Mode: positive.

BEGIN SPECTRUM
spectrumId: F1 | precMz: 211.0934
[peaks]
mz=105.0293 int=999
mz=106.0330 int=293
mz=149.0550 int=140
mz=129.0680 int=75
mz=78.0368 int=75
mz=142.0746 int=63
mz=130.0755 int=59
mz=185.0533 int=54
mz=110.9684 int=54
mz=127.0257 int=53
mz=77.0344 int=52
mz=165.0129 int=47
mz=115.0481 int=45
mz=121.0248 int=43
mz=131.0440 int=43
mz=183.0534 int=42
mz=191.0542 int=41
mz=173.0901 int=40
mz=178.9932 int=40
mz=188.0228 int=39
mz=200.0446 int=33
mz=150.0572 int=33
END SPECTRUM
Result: Ion formula probably C9H16NaO4+. The call may need more than this one scan. Some main peaks are unassigned, so the spectrum may be mixed. Retention 4.5 min.

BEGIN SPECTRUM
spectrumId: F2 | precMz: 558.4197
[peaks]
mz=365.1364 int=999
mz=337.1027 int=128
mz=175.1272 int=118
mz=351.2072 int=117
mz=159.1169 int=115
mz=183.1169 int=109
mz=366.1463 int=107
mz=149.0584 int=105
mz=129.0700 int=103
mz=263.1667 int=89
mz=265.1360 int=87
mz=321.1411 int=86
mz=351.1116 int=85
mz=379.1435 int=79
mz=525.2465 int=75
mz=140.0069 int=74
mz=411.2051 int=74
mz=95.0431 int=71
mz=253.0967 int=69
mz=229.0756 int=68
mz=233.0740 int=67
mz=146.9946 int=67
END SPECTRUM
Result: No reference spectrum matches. No formula scored well. Fragments with one fitting formula: 159.1169 C12H15+, 129.0700 C10H9+. Retention 5.2 min.

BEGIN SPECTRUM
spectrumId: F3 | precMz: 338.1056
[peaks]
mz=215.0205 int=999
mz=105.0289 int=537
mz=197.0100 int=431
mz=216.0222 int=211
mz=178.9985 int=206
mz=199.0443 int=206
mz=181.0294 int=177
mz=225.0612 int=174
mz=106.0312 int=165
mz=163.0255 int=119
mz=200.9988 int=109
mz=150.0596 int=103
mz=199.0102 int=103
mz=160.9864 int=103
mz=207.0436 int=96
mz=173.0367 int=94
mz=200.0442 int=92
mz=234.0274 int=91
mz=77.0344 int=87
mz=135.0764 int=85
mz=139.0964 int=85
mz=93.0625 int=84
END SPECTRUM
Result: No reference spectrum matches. No formula scored well. Retention 4.1 min.

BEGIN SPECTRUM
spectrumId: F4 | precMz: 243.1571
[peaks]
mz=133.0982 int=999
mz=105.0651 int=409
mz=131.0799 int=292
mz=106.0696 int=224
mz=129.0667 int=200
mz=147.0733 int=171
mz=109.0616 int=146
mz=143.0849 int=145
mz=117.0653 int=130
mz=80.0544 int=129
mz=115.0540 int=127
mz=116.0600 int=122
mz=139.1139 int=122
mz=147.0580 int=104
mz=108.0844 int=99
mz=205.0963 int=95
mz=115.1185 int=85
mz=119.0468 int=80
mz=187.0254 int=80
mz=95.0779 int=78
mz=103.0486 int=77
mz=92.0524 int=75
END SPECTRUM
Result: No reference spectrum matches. No formula scored well. Retention 4.4 min.

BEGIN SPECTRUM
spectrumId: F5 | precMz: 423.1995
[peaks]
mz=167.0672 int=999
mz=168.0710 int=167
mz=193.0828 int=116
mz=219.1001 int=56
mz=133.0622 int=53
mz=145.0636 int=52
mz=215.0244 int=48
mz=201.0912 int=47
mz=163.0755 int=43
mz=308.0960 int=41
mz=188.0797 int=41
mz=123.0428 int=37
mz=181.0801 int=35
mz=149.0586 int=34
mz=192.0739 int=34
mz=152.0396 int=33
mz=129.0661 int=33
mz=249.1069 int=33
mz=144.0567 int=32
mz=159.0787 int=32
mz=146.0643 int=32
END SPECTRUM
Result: Ion formula C22H31O8+; adduct and structure open. A better scan would help confirm this. Some main peaks are unassigned, so the spectrum may be mixed. Retention 3.7 min.

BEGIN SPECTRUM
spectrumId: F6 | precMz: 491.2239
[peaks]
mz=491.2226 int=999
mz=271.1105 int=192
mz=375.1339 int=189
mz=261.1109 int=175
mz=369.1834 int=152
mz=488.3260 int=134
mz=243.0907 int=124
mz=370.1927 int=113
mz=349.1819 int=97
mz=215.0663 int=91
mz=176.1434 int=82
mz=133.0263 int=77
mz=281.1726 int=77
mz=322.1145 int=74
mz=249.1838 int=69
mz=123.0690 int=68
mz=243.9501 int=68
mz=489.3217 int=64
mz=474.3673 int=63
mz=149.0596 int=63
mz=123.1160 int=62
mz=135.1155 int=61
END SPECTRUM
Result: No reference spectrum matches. No formula scored well. Fragments with one fitting formula: 123.1160 C9H15+. Retention 6.2 min.

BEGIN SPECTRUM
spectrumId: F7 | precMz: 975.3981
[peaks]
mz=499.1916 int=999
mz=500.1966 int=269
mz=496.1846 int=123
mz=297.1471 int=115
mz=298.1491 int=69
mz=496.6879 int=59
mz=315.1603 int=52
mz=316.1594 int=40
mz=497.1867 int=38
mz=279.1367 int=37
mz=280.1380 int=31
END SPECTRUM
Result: Ion formula probably C50H64NaO18+. Another ion of the same compound would help confirm this. Retention 4.1 min.
Peak assignments: 297.1471 = C19H21O3+

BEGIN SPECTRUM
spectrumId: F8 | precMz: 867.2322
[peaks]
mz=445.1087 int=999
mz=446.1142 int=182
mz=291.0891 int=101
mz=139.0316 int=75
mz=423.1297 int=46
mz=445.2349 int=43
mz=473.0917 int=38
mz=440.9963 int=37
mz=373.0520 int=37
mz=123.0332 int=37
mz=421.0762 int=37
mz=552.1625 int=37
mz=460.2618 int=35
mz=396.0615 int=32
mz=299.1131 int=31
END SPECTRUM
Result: Ion formula probably C40H44NaO20+. A better scan would help confirm this. Retention 3.0 min.
Peak assignments: 445.1087 = C20H22NaO10+

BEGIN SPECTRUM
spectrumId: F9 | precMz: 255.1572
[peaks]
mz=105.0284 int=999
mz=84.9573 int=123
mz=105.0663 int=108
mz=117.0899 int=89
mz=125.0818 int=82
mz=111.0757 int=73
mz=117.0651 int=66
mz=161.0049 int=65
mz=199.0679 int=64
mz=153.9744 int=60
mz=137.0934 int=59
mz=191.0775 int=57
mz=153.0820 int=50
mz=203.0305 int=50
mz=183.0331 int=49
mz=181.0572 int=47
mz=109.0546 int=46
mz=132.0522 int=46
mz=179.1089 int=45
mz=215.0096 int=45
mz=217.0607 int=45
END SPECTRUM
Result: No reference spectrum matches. No formula scored well. Fragments with one fitting formula: 125.0818 C5H9N4+. Retention 5.3 min.

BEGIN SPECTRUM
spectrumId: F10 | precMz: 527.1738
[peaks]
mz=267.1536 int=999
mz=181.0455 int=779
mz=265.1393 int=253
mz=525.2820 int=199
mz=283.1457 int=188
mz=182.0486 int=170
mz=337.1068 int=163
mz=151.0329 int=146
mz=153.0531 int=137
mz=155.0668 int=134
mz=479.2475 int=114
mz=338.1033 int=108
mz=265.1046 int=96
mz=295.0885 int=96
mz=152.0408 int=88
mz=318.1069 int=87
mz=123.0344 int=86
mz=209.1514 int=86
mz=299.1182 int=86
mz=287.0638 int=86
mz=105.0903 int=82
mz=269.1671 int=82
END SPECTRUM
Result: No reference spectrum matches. No formula scored well. Fragments with one fitting formula: 105.0903 C5H13O2+. Retention 3.5 min.

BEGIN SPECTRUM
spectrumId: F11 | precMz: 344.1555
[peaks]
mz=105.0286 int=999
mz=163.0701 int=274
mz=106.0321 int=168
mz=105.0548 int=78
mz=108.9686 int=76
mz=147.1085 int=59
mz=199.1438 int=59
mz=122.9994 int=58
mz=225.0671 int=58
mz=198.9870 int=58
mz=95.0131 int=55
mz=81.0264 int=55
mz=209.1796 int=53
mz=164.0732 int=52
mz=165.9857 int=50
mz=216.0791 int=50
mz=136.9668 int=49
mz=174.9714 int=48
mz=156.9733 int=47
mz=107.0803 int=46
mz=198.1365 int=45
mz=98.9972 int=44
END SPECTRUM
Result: Ion formula probably C20H23O5+. What was isolated is the M+1 isotope of that ion. Retention 6.3 min.

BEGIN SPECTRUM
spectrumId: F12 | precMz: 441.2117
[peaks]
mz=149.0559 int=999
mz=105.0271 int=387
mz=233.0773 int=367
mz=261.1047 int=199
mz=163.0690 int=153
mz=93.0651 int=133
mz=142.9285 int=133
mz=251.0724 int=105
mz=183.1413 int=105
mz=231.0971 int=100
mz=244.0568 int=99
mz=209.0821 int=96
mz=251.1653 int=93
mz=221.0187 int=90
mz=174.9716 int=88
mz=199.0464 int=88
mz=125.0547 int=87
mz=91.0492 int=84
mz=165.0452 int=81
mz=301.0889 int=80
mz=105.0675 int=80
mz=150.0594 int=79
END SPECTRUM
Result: Ion formula probably C23H29N4O5+. Retention 5.6 min.

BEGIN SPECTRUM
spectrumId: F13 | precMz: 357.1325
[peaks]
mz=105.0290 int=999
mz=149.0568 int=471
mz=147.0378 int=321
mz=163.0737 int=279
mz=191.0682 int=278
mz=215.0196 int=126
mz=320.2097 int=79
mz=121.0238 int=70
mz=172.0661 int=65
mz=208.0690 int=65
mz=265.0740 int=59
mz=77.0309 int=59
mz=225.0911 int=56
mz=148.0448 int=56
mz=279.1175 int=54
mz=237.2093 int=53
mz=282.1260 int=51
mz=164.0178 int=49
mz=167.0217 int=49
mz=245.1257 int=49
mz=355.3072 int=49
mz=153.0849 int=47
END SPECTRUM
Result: Ion formula C20H21O6+; adduct and structure open. A better scan would help confirm this. Some main peaks are unassigned, so the spectrum may be mixed. Retention 6.0 min.

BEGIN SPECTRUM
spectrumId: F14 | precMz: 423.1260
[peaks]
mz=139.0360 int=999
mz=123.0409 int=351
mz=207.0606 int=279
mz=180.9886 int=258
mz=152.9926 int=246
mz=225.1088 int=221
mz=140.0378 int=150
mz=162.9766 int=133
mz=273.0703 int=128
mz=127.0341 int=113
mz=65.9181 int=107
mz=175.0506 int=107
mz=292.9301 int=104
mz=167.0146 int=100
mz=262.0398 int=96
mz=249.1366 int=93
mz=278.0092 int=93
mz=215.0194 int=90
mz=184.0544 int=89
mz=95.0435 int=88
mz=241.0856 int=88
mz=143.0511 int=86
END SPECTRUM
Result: Ion formula probably C20H23O10+. Some main peaks are unassigned, so the spectrum may be mixed. Retention 2.8 min.

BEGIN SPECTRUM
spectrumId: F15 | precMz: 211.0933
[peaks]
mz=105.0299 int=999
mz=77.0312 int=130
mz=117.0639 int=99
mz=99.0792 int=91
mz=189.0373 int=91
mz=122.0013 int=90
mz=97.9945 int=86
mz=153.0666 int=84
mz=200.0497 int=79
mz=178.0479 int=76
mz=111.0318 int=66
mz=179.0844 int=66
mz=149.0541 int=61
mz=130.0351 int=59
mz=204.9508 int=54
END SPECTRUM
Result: Ion formula probably C9H16NaO4+. Retention 6.2 min.
Peak assignments: 105.0299 = C5H6NaO+ (loss of C4H10O3) | 99.0792 = C6H11O+ (loss of C3H5NaO3)

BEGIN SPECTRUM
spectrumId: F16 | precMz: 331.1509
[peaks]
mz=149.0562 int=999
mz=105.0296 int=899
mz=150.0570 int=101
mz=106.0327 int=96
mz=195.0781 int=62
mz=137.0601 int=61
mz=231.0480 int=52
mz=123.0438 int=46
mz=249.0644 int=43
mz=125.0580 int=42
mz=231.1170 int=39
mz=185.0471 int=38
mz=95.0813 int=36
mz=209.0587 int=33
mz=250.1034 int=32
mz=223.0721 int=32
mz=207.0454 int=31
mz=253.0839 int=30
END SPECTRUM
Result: Ion formula probably C19H23O5+. A better scan would help confirm this. Some main peaks are unassigned, so the spectrum may be mixed. Retention 3.5 min.

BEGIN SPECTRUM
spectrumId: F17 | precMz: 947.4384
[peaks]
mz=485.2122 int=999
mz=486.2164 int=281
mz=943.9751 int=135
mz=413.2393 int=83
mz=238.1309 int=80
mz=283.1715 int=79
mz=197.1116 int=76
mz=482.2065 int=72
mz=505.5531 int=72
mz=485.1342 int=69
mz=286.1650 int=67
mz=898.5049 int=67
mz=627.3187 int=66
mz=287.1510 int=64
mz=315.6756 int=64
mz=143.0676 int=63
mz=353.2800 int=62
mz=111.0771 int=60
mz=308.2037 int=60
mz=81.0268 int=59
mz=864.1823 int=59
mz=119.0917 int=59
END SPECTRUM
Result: Ion formula probably C50H68NaO16+. A better scan would help confirm this. Retention 4.5 min.
Peak assignments: 353.2800 = C23H38NaO+ | 143.0676 = C5H12NaO3+ | 111.0771 = C5H12NaO+

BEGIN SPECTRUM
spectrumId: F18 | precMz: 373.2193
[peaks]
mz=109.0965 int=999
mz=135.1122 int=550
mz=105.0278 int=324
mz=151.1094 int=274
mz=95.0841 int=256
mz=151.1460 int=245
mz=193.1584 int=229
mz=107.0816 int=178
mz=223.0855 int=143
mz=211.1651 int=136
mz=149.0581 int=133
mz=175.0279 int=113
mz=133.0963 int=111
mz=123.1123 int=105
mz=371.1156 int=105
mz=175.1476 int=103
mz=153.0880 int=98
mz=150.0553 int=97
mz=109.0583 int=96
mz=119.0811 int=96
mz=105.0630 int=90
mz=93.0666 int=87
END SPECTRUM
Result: Ion formula C19H33O7+; adduct and structure open. A better scan would help confirm this. Some main peaks are unassigned, so the spectrum may be mixed. Retention 3.8 min.

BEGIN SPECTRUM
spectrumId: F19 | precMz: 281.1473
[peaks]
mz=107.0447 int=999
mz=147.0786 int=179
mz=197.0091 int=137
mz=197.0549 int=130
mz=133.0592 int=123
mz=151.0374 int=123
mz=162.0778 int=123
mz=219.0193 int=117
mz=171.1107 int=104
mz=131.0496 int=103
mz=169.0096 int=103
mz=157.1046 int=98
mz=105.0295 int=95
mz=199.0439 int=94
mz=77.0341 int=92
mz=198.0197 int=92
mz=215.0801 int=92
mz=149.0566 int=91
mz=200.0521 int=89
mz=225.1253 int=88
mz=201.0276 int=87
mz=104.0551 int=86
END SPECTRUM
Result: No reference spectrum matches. No formula scored well. Retention 4.5 min.

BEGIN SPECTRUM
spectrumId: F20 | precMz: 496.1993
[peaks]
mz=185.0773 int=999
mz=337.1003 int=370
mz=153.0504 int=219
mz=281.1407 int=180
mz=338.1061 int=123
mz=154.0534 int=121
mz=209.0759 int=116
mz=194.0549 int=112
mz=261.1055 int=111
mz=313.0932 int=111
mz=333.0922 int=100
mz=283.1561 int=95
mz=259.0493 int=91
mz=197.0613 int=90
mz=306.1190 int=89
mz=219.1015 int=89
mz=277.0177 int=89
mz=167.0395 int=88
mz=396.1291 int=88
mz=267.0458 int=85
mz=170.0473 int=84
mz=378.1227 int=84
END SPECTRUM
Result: Ion formula probably C20H34NO13+. A better scan would help confirm this. Some main peaks are unassigned, so the spectrum may be mixed. Retention 2.9 min.

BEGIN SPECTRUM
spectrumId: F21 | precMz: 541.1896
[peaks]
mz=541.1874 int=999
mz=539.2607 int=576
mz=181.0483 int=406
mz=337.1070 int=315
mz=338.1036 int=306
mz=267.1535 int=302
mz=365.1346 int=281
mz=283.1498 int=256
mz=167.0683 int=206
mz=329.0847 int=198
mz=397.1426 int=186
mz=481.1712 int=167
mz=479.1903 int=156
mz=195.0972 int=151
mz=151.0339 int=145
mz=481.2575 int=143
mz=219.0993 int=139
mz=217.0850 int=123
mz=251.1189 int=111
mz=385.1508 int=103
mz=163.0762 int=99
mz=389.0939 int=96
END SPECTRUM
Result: Ion formula probably C25H33O13+. The call may need more than this one scan. Retention 3.5 min.

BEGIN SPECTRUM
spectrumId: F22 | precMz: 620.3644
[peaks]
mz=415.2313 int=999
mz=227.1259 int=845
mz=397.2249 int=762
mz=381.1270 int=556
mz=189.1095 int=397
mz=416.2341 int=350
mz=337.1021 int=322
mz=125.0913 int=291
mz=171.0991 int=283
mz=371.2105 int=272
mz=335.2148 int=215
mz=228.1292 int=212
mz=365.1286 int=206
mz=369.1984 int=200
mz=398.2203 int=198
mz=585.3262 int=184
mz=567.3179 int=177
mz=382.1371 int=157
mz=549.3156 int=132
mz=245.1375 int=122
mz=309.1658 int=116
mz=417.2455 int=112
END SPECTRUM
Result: Ion formula probably C30H54NO12+. Retention 6.1 min.

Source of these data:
Source: Homo sapiens
Acquired on: maXis
Study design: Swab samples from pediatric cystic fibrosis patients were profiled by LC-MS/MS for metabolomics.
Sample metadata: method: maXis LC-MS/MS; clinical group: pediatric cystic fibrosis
Data set: Pediatric CF samples
